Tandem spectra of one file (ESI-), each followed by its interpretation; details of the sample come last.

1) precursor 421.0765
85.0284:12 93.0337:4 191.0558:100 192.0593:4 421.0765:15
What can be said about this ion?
Tentative formulas, best first: C13H18N4O10P-, score 0.34; C14H18ClN4O9-, score 0.11. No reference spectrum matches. Energy setting: 27.5.

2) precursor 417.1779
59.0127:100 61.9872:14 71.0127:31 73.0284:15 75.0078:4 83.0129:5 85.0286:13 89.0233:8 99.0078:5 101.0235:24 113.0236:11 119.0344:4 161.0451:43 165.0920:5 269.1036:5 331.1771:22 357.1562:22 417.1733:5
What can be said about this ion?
Precursor loses C2H4O2 to 357.1562, C3H2O3 to 331.1771. No formula scored well. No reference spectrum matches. Energy setting: 27.5.

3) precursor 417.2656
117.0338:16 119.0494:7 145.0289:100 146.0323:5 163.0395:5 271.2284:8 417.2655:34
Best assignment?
No formula scored well. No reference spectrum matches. Energy setting: 27.5.

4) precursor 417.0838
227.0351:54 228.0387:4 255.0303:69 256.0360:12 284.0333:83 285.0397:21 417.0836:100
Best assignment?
[M-H]- of C20H18O10; probably Juglanin, O=c1c(OC2OC(CO)C(O)C2O)c(-c2ccc(O)cc2)oc2cc(O)cc(O)c12 or a near isomer. Class: Flavonoids. Energy setting: 27.5.
Peaks:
  417.0836 = C20H17O10- (precursor)
  284.0333 = C15H8O6-•
  227.0351 = C13H7O4-
Structure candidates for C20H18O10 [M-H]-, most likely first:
  Juglanin, O=c1c(OC2OC(CO)C(O)C2O)c(-c2ccc(O)cc2)oc2cc(O)cc(O)c12 0.20
  Kaempferol-3-O-arabinoside, O=c1c(OC2OCC(O)C(O)C2O)c(-c2ccc(O)cc2)oc2cc(O)cc(O)c12 0.14
  not listed 0.66

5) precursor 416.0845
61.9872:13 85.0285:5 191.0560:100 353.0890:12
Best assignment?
No formula scored well. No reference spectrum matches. Energy setting: 27.5.

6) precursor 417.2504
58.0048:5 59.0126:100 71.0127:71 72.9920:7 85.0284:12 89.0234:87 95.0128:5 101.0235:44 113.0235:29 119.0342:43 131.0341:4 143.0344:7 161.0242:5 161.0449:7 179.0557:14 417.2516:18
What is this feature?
Tentative formulas, best first: C22H33N4O4-, score 0.38. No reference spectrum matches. Energy setting: 27.5.

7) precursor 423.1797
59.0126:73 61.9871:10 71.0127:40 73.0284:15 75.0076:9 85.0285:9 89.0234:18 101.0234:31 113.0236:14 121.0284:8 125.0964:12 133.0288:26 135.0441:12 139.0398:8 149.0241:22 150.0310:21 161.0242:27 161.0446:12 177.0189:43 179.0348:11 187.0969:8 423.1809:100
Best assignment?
Small ions: 150.0310 C6H4N3O2-, 139.0398 C7H7O3-. No formula scored well. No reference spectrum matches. Energy setting: 27.5.

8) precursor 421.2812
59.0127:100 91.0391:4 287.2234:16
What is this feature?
Tentative formulas, best first: C22H37N4O4-, score 0.11. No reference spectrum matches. Energy setting: 27.5.

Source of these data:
Organism listed for the study: Michelia maudiae
Mass spectrometer: Q Exactive
Title: Reference metabolome of Michelia maudiae, several tissues, redundant spectra removed
